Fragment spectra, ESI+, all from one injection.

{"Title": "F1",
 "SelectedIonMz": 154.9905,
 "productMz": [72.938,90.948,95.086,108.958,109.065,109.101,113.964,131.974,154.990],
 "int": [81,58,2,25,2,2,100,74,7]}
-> Reads as inorganic or metal-containing ion. Confidence 0.80. Retention time: 10.8 min.

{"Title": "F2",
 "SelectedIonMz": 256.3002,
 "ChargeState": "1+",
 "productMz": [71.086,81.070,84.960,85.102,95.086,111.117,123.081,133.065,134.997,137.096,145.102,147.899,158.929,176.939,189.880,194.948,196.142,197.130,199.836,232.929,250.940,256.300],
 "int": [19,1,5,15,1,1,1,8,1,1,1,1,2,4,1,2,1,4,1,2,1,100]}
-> Ion formula probably C17H38N+. This spectrum alone may not be enough to confirm it. Confidence 0.61. Retention time: 10.9 min.
Chance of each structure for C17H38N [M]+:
Trimethyltetradecylammonium, CCCCCCCCCCCCCC[N+](C)(C)C (21%)
other (79%)

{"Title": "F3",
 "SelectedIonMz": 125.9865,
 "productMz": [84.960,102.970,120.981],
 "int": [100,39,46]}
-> Reads as calcium adduct ion (CaC3H4NO2+). Confidence 0.65. Retention time: 10.8 min.

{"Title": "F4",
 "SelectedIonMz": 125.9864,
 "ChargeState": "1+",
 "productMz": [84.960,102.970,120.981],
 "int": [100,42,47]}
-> Reads as calcium adduct ion (CaC3H4NO2+). Confidence 0.65. Retention time: 10.3 min.

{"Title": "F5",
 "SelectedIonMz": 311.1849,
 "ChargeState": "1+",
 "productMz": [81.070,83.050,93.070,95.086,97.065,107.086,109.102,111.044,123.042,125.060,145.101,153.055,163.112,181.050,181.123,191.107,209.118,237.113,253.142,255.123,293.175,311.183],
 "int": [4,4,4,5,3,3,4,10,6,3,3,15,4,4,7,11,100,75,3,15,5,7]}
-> Mass differences fit C4H8 to 255.123. Main product ions: 255.123 C13H19O5+, 237.113 C13H17O4+, 209.118 C12H17O3+, 153.055 C8H9O3+. Likely formula C17H26O5 ([M+H]+, ion C17H27O5+). Confidence 0.87. Retention time: 11.0 min.

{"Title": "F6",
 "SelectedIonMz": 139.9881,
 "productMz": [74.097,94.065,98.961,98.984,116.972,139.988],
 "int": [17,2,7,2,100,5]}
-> Reads as inorganic or metal-containing ion. Confidence 0.80. Retention time: 10.7 min.

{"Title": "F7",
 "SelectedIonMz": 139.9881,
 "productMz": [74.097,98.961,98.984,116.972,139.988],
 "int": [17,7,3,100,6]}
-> Reads as inorganic or metal-containing ion. Confidence 0.80. Retention time: 10.9 min.

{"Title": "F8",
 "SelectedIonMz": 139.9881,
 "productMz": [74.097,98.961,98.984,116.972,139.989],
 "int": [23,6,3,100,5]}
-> Reads as inorganic or metal-containing ion. Confidence 0.80. Retention time: 10.4 min.

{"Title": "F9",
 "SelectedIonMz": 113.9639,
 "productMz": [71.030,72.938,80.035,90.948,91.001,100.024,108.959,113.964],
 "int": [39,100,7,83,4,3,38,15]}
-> Reads as iron adduct ion (FeC2H4NO+). Confidence 0.97. Retention time: 10.8 min.

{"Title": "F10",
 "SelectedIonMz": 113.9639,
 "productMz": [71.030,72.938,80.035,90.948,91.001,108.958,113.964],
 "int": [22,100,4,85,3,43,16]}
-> Reads as iron adduct ion (FeC2H4NO+). Confidence 0.97. Retention time: 10.2 min.

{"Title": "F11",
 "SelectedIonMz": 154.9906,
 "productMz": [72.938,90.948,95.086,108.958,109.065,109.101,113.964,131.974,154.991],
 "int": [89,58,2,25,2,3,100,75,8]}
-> Reads as inorganic or metal-containing ion. Confidence 0.80. Retention time: 10.4 min.

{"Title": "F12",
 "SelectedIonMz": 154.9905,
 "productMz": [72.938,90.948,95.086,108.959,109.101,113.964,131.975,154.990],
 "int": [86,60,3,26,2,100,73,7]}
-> Reads as inorganic or metal-containing ion. Confidence 0.80. Retention time: 10.6 min.

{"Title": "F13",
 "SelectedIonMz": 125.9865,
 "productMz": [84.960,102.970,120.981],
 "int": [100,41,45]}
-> Reads as calcium adduct ion (CaC3H4NO2+). Confidence 0.65. Retention time: 10.6 min.

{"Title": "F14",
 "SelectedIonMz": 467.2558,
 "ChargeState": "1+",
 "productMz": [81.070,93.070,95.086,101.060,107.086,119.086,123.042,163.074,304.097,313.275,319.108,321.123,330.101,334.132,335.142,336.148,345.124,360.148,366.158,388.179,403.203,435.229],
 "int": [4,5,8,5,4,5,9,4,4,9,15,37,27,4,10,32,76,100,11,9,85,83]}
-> Mass differences fit CH4O to 435.229. Small ions: 101.060 C5H9O2+, 95.086 C7H11+, 93.070 C7H9+. Retention time: 10.8 min.

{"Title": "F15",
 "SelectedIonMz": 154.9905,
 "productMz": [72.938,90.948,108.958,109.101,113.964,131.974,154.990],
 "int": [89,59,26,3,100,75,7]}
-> Reads as inorganic or metal-containing ion. Confidence 0.80. Retention time: 10.3 min.

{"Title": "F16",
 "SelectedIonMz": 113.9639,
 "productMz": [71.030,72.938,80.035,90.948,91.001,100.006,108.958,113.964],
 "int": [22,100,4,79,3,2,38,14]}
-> Reads as iron adduct ion (FeC2H4NO+). Confidence 0.97. Retention time: 10.3 min.

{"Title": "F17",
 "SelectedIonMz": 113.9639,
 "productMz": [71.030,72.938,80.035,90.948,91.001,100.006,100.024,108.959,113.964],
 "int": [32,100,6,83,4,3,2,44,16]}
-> Reads as iron adduct ion (FeC2H4NO+). Confidence 0.97. Retention time: 10.5 min.

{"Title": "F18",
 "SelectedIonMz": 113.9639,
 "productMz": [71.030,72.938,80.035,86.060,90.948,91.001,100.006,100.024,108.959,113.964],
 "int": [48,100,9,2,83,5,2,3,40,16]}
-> Reads as iron adduct ion (FeC2H4NO+). Confidence 0.97. Retention time: 11.0 min.

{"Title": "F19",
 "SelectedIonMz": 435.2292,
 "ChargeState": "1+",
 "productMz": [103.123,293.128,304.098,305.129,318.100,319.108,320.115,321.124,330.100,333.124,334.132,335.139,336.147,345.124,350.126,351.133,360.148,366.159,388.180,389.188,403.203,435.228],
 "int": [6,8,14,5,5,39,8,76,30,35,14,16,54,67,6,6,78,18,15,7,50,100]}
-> Mass differences fit CH4O to 403.203. Small ions: 103.123 C5H15N2+. Candidate ion formulas, none certain: C26H31N2O4+ (86% of fragment height). Retention time: 10.8 min.

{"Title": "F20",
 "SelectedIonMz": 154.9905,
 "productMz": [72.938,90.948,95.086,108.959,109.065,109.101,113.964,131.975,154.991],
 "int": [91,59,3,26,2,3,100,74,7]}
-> Reads as inorganic or metal-containing ion. Confidence 0.80. Retention time: 10.9 min.

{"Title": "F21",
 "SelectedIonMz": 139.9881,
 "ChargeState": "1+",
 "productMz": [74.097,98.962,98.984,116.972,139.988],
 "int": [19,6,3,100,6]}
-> Reads as inorganic or metal-containing ion. Confidence 0.80. Retention time: 10.5 min.

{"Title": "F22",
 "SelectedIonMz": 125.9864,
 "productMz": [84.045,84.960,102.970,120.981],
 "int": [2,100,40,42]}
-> Reads as calcium adduct ion (CaC3H4NO2+). Confidence 0.65. Retention time: 10.9 min.

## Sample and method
Organism or sample type: Solanum lycopersicum
MS platform: Q Exactive
This injection: material: Surface; extract: moist swab (50% ethanol); method: Scherzo column, positive ESI, Q Exactive
Dataset: Tomato Endophyte Positive Mode
Repository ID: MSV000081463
